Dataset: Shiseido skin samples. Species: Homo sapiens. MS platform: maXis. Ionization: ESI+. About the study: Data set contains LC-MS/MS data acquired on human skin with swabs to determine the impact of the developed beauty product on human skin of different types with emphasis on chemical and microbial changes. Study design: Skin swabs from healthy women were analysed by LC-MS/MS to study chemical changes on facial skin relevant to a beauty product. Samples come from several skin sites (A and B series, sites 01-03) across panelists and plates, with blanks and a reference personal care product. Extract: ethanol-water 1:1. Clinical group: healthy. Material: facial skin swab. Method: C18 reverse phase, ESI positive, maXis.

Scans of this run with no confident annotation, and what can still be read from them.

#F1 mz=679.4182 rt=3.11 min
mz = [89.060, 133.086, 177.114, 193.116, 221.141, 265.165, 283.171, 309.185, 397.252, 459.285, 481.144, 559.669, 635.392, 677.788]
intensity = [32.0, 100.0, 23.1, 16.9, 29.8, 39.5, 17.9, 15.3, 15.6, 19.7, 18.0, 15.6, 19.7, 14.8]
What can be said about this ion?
Likely HO-PEG15-OH, OCCOCCOCCOCCOCCOCCOCCOCCOCCOCCOCCOCCOCCOCCOCCO (C30H62O16, [M+H]+). A better scan would help confirm this. Confidence 0.75.
Chance of each structure for C30H62O16 [M+H]+: HO-PEG15-OH, OCCOCCOCCOCCOCCOCCOCCOCCOCCOCCOCCOCCOCCOCCOCCO, p=75% | other, p=25%
Peak formulas, by exact mass: 89.060 C4H9O2+ (*CCOCCO) | 133.086 C6H13O3+ (*CCOCCOCCO) | 177.114 C8H17O4+ (*CCOCCOCCOCCO) | 221.141 C10H21O5+ (*CCOCCOCCOCCOCCO) | 265.165 C12H25O6+ (*CCOCCOCCOCCOCCOCCO) | 283.171 C19H23O2+ | 309.185 C21H25O2+ | 459.285 C20H43O11+ (*OCCOCCOCCOCCOCCOCCOCCOCCOCCOCCO) | 635.392 C28H59O15+ loss of C2H4O

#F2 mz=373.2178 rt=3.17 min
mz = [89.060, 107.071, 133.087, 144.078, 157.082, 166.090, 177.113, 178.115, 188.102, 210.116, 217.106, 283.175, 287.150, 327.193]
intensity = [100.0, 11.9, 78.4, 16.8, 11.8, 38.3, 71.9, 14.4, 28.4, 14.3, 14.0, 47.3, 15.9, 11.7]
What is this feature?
Likely formula C19H32O7 ([M+H]+, ion C19H33O7+). A better scan would help confirm this. Confidence 0.71.
Peak formulas, by exact mass: 89.060 C4H9O2+ | 107.071 C4H11O3+ | 133.087 C6H13O3+ | 177.113 C8H17O4+ | 217.106 C10H17O5+ | 283.175 C12H27O7+ loss of C7H6 | 287.150 C14H23O6+ loss of C5H10O

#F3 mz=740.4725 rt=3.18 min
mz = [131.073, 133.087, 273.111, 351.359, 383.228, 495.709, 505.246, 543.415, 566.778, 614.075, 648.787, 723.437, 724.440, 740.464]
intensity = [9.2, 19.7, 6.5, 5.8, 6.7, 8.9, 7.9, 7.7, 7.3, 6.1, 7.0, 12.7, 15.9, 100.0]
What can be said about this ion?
Best ion formula, uncertain: C32H70NO17+. A better scan would help confirm this.

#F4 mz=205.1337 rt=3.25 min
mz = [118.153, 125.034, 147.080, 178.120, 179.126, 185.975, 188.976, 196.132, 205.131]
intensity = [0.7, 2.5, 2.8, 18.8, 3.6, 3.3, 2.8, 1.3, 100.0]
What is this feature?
Best ion formula, uncertain: C10H18N2NaO+. A better scan would help confirm this. Confidence 0.87.
Peak formulas, by exact mass: 147.080 C8H12NaO+ loss of C2H6N2 | 178.120 C9H17NNaO+ loss of HCN | 205.131 precursor

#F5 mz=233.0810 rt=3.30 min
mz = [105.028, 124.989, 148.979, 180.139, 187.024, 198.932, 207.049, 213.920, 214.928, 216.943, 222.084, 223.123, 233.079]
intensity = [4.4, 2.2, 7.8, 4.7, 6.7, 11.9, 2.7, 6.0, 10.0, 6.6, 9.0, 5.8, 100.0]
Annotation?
Best ion formula, uncertain: C11H14NaO4+. This ion alone may not settle the call.

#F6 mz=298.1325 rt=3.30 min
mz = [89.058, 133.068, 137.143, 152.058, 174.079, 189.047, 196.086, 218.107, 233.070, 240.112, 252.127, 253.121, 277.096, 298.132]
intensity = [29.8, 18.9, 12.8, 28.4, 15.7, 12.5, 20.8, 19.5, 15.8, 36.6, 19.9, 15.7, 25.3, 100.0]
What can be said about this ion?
Best ion formula, uncertain: C14H20NO6+. A better scan would help confirm this.

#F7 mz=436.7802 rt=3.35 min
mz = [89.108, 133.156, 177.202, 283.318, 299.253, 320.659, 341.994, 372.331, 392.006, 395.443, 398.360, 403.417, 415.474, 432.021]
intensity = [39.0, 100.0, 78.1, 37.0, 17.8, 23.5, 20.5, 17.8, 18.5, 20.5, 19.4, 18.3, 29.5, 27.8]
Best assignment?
By mass alone: 89.108 C4H13N2+. Formula: undetermined. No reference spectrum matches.

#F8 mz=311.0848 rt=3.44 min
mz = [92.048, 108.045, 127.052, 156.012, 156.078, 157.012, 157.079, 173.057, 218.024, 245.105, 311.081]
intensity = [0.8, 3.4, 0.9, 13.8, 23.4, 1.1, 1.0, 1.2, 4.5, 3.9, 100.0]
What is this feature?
Likely Sulfadimethoxine, COc1cc(NS(=O)(=O)c2ccc(N)cc2)nc(OC)n1 (C12H14N4O4S, [M+H]+). Class: Benzene and substituted derivatives. Confidence 0.79.
Chance of each structure for C12H14N4O4S [M+H]+: Sulfadimethoxine, COc1cc(NS(=O)(=O)c2ccc(N)cc2)nc(OC)n1, p=79% | sulphamoprine, COc1cc(OC)nc(NS(=O)(=O)c2ccc(N)cc2)n1, p=9% | Sulfadoxine, COc1ncnc(NS(=O)(=O)c2ccc(N)cc2)c1OC, p=5% | other, p=7%
Peak formulas, by exact mass: 108.045 C6H6NO+ | 156.012 C6H6NO2S+ (*S(=O)(=O)c1ccc(N)cc1) | 156.078 C6H10N3O2+ (*Nc1cc(OC)nc(OC)n1) | 173.057 C6H9N2O4+ | 218.024 C6H8N3O4S+ (*S(=O)(=O)Nc1cc(OC)nc(OC)n1) | 245.105 C12H13N4O2+ loss of H2O2S | 311.081 precursor

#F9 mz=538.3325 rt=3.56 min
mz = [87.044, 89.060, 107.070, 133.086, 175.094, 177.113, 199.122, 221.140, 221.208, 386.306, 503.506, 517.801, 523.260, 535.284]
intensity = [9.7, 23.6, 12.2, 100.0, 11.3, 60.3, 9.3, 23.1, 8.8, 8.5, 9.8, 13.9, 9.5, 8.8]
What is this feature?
By mass alone: 107.070 C4H11O3+, 89.060 C4H9O2+, 87.044 C4H7O2+. Formula: undetermined. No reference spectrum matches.

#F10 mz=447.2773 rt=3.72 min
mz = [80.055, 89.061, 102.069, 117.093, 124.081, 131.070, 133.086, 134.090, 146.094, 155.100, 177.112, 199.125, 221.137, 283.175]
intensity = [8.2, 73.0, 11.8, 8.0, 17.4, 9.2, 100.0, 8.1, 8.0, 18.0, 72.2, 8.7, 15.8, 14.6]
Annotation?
By mass alone: 89.061 C4H9O2+. Formula: undetermined. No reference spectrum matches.

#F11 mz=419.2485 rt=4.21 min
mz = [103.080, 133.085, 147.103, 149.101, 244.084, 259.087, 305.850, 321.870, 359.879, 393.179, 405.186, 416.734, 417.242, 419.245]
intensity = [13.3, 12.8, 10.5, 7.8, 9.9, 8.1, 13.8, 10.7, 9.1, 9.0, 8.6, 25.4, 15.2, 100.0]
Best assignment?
Formula: undetermined. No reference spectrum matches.

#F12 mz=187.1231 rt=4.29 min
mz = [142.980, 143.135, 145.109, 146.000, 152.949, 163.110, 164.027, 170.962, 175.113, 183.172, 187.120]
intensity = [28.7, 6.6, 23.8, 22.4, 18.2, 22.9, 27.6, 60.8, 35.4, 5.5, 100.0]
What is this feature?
The ion is C10H16N2Na+. This ion alone may not settle the call. Much of the strong signal is not assigned to this ion.

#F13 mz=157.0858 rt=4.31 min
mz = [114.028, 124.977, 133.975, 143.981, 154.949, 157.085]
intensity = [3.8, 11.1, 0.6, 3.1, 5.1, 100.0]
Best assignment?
Likely inorganic or metal-containing ion. A better scan would help confirm this. Confidence 0.67.

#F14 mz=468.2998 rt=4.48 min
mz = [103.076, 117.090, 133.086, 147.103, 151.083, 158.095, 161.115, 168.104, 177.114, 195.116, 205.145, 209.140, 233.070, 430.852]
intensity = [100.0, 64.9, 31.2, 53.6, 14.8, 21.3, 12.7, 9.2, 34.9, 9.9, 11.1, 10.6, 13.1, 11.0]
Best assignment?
Formula: undetermined. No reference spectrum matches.

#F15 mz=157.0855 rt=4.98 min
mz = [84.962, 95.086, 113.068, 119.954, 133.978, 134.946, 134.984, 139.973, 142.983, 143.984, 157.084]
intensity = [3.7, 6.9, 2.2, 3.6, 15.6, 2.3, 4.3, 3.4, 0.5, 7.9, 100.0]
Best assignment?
Likely inorganic or metal-containing ion. A better scan would help confirm this. Confidence 0.63.
